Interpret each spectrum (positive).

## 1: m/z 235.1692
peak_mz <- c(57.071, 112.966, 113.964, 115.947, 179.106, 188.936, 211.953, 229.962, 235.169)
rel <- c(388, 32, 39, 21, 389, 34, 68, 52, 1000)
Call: [M+H]+ of C15H22O2; best candidate, uncertain: 3,5-Ditert-butyl-4-hydroxybenzaldehyde, CC(C)(C)c1cc(C=O)cc(C(C)(C)C)c1O. Estimated probability 0.53. Retention 8.1 min.
Candidates for C15H22O2 [M+H]+, with the chance of each: 3,5-Ditert-butyl-4-hydroxybenzaldehyde, CC(C)(C)c1cc(C=O)cc(C(C)(C)C)c1O, p=53%; 3,5-Di-tert-butylsalicylaldehyde, CC(C)(C)c1cc(C=O)c(O)c(C(C)(C)C)c1, p=6%; none of these, p=41%
Assigned peaks: 57.071 C4H9+; 179.106 C11H15O2+ loss of C4H8; 235.169 C15H23O2+ (precursor)

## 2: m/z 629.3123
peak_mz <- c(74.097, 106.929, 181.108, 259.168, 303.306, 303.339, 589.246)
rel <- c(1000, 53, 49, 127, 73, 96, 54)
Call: By mass alone: 74.097 C4H12N+. Tentative formulas, best first: C34H44F3N4O2S+ (71% of fragment height). Retention 7.4 min.

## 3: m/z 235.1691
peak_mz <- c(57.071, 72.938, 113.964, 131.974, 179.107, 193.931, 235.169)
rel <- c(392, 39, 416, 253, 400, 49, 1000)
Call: The ion is C15H23O2+. Estimated probability 0.95. Retention 8.3 min.
Assigned peaks: 57.071 C4H9+; 179.107 C11H15O2+ loss of C4H8; 235.169 C15H23O2+ (precursor)

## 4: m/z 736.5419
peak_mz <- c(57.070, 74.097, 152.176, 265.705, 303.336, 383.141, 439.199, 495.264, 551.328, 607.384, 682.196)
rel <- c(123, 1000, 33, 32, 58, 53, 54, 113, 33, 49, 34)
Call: By mass alone: 74.097 C4H12N+. Tentative formulas, best first: C46H75NO4P+ (52% of fragment height). Retention 6.5 min.

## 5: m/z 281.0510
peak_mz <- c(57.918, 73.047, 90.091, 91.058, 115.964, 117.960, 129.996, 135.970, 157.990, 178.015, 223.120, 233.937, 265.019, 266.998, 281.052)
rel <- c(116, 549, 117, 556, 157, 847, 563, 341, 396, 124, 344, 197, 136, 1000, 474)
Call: Likely siloxane background ion. This scan alone may not settle the call. Estimated probability 0.93. Retention 8.1 min.

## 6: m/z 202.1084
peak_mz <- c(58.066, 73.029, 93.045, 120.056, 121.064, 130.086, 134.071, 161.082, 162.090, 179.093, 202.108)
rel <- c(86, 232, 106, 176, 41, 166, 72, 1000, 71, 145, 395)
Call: The ion is C10H12N5+. This scan alone may not settle the call. Estimated probability 0.97. Retention 7.9 min.
Assigned peaks: 58.066 C3H8N+; 93.045 C5H5N2+; 120.056 C6H6N3+ loss of C4H6N2; 134.071 C7H8N3+ loss of C3H4N2; 161.082 C8H9N4+ loss of C2H3N; 202.108 C10H12N5+ (precursor)

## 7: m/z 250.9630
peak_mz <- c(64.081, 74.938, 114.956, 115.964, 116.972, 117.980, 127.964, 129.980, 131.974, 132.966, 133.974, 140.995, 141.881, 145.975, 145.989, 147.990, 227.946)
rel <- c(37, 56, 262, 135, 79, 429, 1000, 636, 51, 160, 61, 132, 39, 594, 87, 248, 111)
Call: Likely inorganic or metal-containing ion. Estimated probability 0.80. Retention 8.2 min.

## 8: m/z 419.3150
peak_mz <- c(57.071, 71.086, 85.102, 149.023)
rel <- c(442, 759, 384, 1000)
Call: Ion C26H43O4+, likely [M+H]+ of C26H42O4; structure open. Estimated probability 0.99. Retention 6.5 min.
Candidates for C26H42O4 [M+H]+, with the chance of each: Diisononyl phthalate, CC(C)CCCCCCOC(=O)c1ccccc1C(=O)OCCCCCCC(C)C, p=30%; Bis(3,5,5-trimethylhexyl) phthalate, CC(CCOC(=O)c1ccccc1C(=O)OCCC(C)CC(C)(C)C)CC(C)(C)C, p=5%; bis(2,4-dimethylheptyl) benzene-1,2-dicarboxylate, CCCC(C)CC(C)COC(=O)c1ccccc1C(=O)OCC(C)CC(C)CCC, p=3%; none of these, p=62%
Assigned peaks: 57.071 C4H9+; 71.086 C5H11+; 85.102 C6H13+; 149.023 C8H5O3+

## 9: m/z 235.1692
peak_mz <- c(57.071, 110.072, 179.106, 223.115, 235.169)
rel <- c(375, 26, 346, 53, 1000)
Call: [M+H]+ of C15H22O2; a weak lead is 3,5-Ditert-butyl-4-hydroxybenzaldehyde, CC(C)(C)c1cc(C=O)cc(C(C)(C)C)c1O or something close to it. Estimated probability 0.52. Retention 8.0 min.
Candidates for C15H22O2 [M+H]+, with the chance of each: 3,5-Ditert-butyl-4-hydroxybenzaldehyde, CC(C)(C)c1cc(C=O)cc(C(C)(C)C)c1O, p=48%; 3,5-Di-tert-butylsalicylaldehyde, CC(C)(C)c1cc(C=O)c(O)c(C(C)(C)C)c1, p=8%; none of these, p=44%
Assigned peaks: 57.071 C4H9+; 179.106 C11H15O2+ loss of C4H8; 235.169 C15H23O2+ (precursor)

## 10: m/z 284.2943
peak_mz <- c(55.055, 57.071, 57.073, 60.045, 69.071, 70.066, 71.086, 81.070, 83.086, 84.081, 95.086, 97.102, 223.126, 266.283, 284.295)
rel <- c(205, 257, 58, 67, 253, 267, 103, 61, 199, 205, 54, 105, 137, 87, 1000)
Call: Ion C18H38NO+, likely [M+H]+ of C18H37NO; structure open. Estimated probability 0.89. Retention 6.5 min.
Candidates for C18H37NO [M+H]+, with the chance of each: N-octadecylidenehydroxylamine, CCCCCCCCCCCCCCCCCC=NO, p=18%; none of these, p=82%
Assigned peaks: 55.055 C4H7+; 57.071 C4H9+; 60.045 C2H6NO+; 69.071 C5H9+; 70.066 C4H8N+; 71.086 C5H11+; 81.070 C6H9+; 83.086 C6H11+; 84.081 C5H10N+; 95.086 C7H11+; 97.102 C7H13+; 284.295 C18H38NO+ (precursor)

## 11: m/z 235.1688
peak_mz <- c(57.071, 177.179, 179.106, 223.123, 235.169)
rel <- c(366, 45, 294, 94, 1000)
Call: [M+H]+ of C15H22O2; a weak lead is 3,5-Ditert-butyl-4-hydroxybenzaldehyde, CC(C)(C)c1cc(C=O)cc(C(C)(C)C)c1O or something close to it. Estimated probability 0.52. Retention 6.5 min.
Candidates for C15H22O2 [M+H]+, with the chance of each: 3,5-Ditert-butyl-4-hydroxybenzaldehyde, CC(C)(C)c1cc(C=O)cc(C(C)(C)C)c1O, p=41%; 3,5-Di-tert-butylsalicylaldehyde, CC(C)(C)c1cc(C=O)c(O)c(C(C)(C)C)c1, p=8%; 2-methylpropyl 4-tert-butylbenzoate, CC(C)COC(=O)c1ccc(C(C)(C)C)cc1, p=3%; none of these, p=48%
Assigned peaks: 57.071 C4H9+; 179.106 C11H15O2+ loss of C4H8; 235.169 C15H23O2+ (precursor)

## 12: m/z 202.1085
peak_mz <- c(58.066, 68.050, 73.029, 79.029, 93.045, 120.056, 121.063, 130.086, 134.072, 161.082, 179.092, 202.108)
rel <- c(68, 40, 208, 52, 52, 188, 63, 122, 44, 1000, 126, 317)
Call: The ion is C10H12N5+. This scan alone may not settle the call. Estimated probability 0.97. Retention 7.8 min.
Assigned peaks: 58.066 C3H8N+; 79.029 C4H3N2+; 93.045 C5H5N2+; 120.056 C6H6N3+ loss of C4H6N2; 134.072 C7H8N3+ loss of C3H4N2; 161.082 C8H9N4+ loss of C2H3N; 202.108 C10H12N5+ (precursor)

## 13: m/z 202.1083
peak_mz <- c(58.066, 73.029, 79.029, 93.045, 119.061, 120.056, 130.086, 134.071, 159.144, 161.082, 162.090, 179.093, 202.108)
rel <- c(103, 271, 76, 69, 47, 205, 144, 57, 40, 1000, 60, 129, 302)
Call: Best ion formula, uncertain: C10H12N5+. This spectrum alone may not be enough to confirm it. Estimated probability 0.84. Retention 7.2 min.
Assigned peaks: 58.066 C3H8N+; 79.029 C4H3N2+; 93.045 C5H5N2+; 119.061 C7H7N2+ loss of C3H5N3; 120.056 C6H6N3+ loss of C4H6N2; 134.071 C7H8N3+ loss of C3H4N2; 161.082 C8H9N4+ loss of C2H3N; 202.108 C10H12N5+ (precursor)

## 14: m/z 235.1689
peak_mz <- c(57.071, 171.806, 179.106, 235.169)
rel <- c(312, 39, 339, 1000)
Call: [M+H]+ of C15H22O2; probably 3,5-Ditert-butyl-4-hydroxybenzaldehyde, CC(C)(C)c1cc(C=O)cc(C(C)(C)C)c1O or a near isomer. Estimated probability 0.83. Retention 6.4 min.
Candidates for C15H22O2 [M+H]+, with the chance of each: 3,5-Ditert-butyl-4-hydroxybenzaldehyde, CC(C)(C)c1cc(C=O)cc(C(C)(C)C)c1O, p=48%; 3,5-Di-tert-butylsalicylaldehyde, CC(C)(C)c1cc(C=O)c(O)c(C(C)(C)C)c1, p=14%; none of these, p=38%
Assigned peaks: 57.071 C4H9+; 179.106 C11H15O2+ loss of C4H8; 235.169 C15H23O2+ (precursor)

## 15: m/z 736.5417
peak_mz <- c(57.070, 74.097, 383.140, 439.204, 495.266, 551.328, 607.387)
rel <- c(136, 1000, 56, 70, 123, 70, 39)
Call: By mass alone: 74.097 C4H12N+. Tentative formulas, best first: C46H75NO4P+ (77% of fragment height). Retention 6.4 min.

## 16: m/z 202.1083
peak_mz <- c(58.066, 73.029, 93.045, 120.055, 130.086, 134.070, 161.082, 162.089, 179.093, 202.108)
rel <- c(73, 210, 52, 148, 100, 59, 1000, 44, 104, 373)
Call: The ion is C10H12N5+. This scan alone may not settle the call. Estimated probability 0.97. Retention 7.6 min.
Assigned peaks: 58.066 C3H8N+; 93.045 C5H5N2+; 120.055 C6H6N3+ loss of C4H6N2; 134.070 C7H8N3+ loss of C3H4N2; 161.082 C8H9N4+ loss of C2H3N; 202.108 C10H12N5+ (precursor)

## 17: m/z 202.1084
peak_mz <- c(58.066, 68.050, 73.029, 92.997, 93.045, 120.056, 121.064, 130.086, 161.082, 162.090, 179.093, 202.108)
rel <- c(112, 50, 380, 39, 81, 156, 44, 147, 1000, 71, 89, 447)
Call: Best ion formula, uncertain: C10H12N5+. This spectrum alone may not be enough to confirm it. Estimated probability 0.84. Retention 7.5 min.
Assigned peaks: 58.066 C3H8N+; 68.050 C4H6N+; 93.045 C5H5N2+; 120.056 C6H6N3+ loss of C4H6N2; 161.082 C8H9N4+ loss of C2H3N; 202.108 C10H12N5+ (precursor)

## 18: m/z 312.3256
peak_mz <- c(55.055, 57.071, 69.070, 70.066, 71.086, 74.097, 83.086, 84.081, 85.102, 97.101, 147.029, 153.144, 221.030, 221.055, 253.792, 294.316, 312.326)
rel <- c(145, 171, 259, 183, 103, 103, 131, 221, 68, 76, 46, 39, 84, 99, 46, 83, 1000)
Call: Ion C20H42NO+, likely [M+H]+ of C20H41NO; structure open. Estimated probability 0.88. Retention 6.7 min.
Assigned peaks: 55.055 C4H7+; 57.071 C4H9+; 69.070 C5H9+; 70.066 C4H8N+; 71.086 C5H11+; 74.097 C4H12N+; 83.086 C6H11+; 84.081 C5H10N+; 85.102 C6H13+; 97.101 C7H13+; 294.316 C20H40N+ loss of H2O; 312.326 C20H42NO+ (precursor)

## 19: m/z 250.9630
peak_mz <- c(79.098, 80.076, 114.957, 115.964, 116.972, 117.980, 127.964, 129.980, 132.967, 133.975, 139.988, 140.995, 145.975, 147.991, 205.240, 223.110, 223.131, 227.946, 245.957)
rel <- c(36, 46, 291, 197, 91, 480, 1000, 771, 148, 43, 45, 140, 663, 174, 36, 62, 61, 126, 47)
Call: Likely inorganic or metal-containing ion. Estimated probability 0.80. Retention 8.1 min.

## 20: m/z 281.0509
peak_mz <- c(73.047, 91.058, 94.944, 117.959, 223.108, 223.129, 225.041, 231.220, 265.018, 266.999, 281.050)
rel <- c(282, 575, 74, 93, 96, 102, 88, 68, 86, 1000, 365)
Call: Likely siloxane background ion. Estimated probability 0.95. Retention 8.3 min.

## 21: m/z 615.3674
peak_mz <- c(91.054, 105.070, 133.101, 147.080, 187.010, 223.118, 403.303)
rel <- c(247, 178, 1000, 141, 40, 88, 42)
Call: By mass alone: 133.101 C10H13+, 105.070 C8H9+, 91.054 C7H7+. Possible markers: 91.054 (benzyl or tropylium). Retention 6.5 min.

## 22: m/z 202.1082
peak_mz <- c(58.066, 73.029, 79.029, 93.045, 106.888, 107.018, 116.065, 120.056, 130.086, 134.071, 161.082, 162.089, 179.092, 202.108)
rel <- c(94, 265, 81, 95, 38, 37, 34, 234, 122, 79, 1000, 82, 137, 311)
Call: Best ion formula, uncertain: C10H12N5+. This spectrum alone may not be enough to confirm it. Estimated probability 0.84. Retention 7.4 min.
Assigned peaks: 58.066 C3H8N+; 79.029 C4H3N2+; 93.045 C5H5N2+; 120.056 C6H6N3+ loss of C4H6N2; 134.071 C7H8N3+ loss of C3H4N2; 161.082 C8H9N4+ loss of C2H3N; 202.108 C10H12N5+ (precursor)

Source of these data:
Source: Pseudomonas donghuensis
Mass spectrometer: Q Exactive HF
Study design: Non-targeted metabolomics compares Pseudomonas donghuensis SVBP6 wild type with a mutant strain, sampled at different growth phases, to find a fungistatic metabolite. Medium-only controls and blanks are included.
Genotype: wild type
Strain: SVBP6
Project: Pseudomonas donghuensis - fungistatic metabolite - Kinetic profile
